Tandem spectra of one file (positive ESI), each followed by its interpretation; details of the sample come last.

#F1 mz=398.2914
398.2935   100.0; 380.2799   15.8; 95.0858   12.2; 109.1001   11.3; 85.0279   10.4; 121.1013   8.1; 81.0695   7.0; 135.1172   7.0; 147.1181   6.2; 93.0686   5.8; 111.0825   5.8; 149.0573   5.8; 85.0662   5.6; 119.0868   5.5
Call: Ion formula C22H40NO5+; adduct and structure open. Observed at 3.3 min.

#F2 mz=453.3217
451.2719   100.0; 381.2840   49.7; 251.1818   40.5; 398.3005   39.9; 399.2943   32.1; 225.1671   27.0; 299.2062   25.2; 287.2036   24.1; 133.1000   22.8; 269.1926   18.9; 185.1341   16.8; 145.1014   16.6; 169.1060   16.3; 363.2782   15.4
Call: Tentative composition C26H45O6+. Much of the strong signal is not assigned to this ion. Observed at 3.3 min.

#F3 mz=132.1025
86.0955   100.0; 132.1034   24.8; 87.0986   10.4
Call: Ion formula C6H14NO2+; adduct and structure open. A better scan would help confirm this. Observed at 3.3 min.

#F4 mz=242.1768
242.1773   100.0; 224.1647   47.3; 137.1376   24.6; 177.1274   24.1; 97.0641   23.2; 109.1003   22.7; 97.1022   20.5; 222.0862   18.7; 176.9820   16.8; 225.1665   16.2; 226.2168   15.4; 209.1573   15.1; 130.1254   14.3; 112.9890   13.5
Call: Ion formula C13H24NO3+; adduct and structure open. A better scan would help confirm this. Observed at 3.3 min.

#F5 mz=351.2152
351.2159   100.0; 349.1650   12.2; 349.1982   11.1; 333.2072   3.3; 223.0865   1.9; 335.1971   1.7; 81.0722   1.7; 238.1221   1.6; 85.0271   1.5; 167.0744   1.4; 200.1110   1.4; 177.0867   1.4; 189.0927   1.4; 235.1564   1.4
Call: Tentative composition C18H32NaO5+. A better scan would help confirm this. Observed at 3.4 min.

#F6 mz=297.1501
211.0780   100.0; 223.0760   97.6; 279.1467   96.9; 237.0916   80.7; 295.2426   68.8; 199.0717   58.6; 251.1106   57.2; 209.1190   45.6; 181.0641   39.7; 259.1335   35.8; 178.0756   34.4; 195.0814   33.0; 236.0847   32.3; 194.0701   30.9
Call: Unassigned. Observed at 3.4 min.

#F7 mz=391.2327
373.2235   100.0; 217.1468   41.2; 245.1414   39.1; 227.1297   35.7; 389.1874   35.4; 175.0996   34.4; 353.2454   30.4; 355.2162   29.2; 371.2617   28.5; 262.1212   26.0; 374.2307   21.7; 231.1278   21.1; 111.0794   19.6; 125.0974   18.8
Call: Tentative composition C19H35O8+. A better scan would help confirm this. Observed at 3.4 min.

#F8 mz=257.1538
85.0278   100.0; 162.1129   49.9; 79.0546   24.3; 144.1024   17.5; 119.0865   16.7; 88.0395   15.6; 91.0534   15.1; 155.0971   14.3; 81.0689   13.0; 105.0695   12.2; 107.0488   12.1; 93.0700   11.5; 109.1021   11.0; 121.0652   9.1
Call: Tentative composition C17H21O2+. A better scan would help confirm this. Estimated probability 0.84. Observed at 3.4 min.
Annotated peaks: 79.0546 = C6H7+ | 85.0278 = C4H5O2+ | 93.0700 = C7H9+ | 105.0695 = C8H9+ | 107.0488 = C7H7O+ | 109.1021 = C8H13+ | 119.0865 = C9H11+ | 121.0652 = C8H9O+
Candidates for C17H20O2 [M+H]+, with the chance of each: Bisphenol C, Cc1cc(C(C)(C)c2ccc(O)c(C)c2)ccc1O 0.25 | CC1(C)C2CC3C(=CCC4C(=O)C=CC(=O)C43)C1C2 0.03 | none of these 0.72

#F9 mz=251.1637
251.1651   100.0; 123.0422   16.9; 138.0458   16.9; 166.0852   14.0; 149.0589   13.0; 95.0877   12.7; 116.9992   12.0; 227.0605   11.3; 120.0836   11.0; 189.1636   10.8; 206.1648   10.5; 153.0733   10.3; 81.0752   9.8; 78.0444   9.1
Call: Unknown. Observed at 3.4 min.

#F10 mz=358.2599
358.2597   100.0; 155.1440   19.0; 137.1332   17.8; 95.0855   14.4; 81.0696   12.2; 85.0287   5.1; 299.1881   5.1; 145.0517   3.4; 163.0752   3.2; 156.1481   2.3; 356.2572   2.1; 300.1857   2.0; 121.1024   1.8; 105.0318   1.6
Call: C19H36NO5+; most likely C19H35NO5 as [M+H]+. No structure assigned. Estimated probability 0.75. Observed at 3.4 min.
Annotated peaks: 81.0696 = C6H9+ | 85.0287 = C4H5O2+ | 95.0855 = C7H11+ | 121.1024 = C9H13+ | 137.1332 = C10H17+ | 145.0517 = C9H7NO+• | 155.1440 = C10H19O+ | 163.0752 = C10H11O2+

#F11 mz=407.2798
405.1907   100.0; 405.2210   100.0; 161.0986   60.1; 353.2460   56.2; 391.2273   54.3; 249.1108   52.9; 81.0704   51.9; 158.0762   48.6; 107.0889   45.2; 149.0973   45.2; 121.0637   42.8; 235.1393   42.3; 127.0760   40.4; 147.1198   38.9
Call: Ion formula C24H39O5+; adduct and structure open. A better scan would help confirm this. Much of the strong signal is not assigned to this ion. Observed at 3.4 min.

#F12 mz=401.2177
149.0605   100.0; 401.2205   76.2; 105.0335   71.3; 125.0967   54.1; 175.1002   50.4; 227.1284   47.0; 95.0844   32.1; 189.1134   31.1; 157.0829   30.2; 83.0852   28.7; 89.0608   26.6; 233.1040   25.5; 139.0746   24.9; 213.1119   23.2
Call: Tentative composition C20H33O8+. Estimated probability 0.57. Observed at 3.5 min.
Annotated peaks: 83.0852 = C6H11+ | 89.0608 = C4H9O2+ | 105.0335 = C7H5O+ | 125.0967 = C8H13O+ | 149.0605 = C9H9O2+ | 189.1134 = C9H17O4+ | 213.1119 = C11H17O4+ | 227.1284 = C12H19O4+ | 401.2205 = C20H33O8+ (precursor)

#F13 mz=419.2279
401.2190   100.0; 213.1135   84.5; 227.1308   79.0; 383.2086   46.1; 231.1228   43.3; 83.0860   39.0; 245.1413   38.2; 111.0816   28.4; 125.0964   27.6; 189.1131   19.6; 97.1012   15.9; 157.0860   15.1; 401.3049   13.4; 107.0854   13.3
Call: Tentative composition C20H35O9+. Observed at 3.5 min.
Annotated peaks: 83.0860 = C6H11+ | 97.1012 = C7H13+ | 107.0854 = C8H11+ | 111.0816 = C7H11O+ | 125.0964 = C8H13O+ | 157.0860 = C8H13O3+ | 189.1131 = C9H17O4+ | 213.1135 = C11H17O4+ | 231.1228 = C11H19O5+ | 383.2086 = C20H31O7+ | 401.2190 = C20H33O8+

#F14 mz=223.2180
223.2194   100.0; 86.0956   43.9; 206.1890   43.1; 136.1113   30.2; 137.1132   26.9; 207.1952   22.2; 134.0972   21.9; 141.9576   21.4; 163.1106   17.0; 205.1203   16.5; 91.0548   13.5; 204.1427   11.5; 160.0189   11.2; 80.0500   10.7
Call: Small ions: 80.0500 C5H6N+. Observed at 3.5 min.

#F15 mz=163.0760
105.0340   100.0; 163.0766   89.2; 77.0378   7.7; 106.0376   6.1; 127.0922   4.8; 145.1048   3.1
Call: Ion formula C10H11O2+; adduct and structure open. A better scan would help confirm this. Estimated probability 0.97. Observed at 3.5 min.
Annotated peaks: 105.0340 = C7H5O+ | 163.0766 = C10H11O2+ (precursor)
Candidates, with the chance of each: Benzoylacetone, CC(=O)CC(=O)c1ccccc1 as [M+H]+ 0.30 | 2-hydroxypropyl benzoate, CC(O)COC(=O)c1ccccc1 as [M+H-H2O]+ 0.05 | Allyl benzoate, C=CCOC(=O)c1ccccc1 as [M+H]+ 0.03 | none of these 0.62

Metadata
Source: Homo sapiens
Instrument: maXis
Run details: extract: ethanol extraction; recent antibiotic use: <1 week; clinical group: rotavirus vaccine responder; material: stool
Project: CMI - UVA Fecal Metabolomics 10.11.2018
